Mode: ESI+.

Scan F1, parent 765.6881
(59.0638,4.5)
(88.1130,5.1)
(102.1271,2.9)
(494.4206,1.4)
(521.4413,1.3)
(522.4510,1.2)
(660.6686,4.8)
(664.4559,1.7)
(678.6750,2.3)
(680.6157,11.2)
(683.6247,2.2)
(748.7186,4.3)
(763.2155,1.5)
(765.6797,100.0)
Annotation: Fragments with one fitting formula: 102.1271 C6H16N+, 88.1130 C5H14N+. Retention 9.2 min.

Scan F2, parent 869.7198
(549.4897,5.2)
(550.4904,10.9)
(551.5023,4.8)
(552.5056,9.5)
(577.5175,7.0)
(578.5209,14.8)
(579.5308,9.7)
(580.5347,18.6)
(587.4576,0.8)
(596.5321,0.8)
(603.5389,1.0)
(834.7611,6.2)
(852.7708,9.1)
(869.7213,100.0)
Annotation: The ion is C53H98NaO7+. Another ion of the same compound would help confirm this. Retention 9.6 min.

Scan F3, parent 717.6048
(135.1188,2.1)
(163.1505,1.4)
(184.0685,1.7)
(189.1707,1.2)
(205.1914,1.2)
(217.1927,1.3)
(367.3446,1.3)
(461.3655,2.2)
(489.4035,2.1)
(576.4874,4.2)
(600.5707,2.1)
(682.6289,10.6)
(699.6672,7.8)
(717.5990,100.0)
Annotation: Best ion formula, uncertain: C43H82NaO6+. Another ion of the same compound would help confirm this. Retention 9.5 min.

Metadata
Sample origin: Homo sapiens
Study design: Lipidomics of HuH-7_Lok liver cells with stable overexpression of NAFLD-associated genes (TM6SF2 wild type and E167K variant) or antisense knockdown, grown in delipidated serum medium and loaded with oleic acid. The design compares variant and wild-type overexpression with vector controls, and knockdown with scrambled controls.
Sample metadata: method: positive mode QTOF; treatment: BSA-oleic acid; genotype: empty vector; medium: delipidated serum DMEM; material: cells; strain: HuH-7_Lok; time: 24 hours; dose: 200 uM
Study: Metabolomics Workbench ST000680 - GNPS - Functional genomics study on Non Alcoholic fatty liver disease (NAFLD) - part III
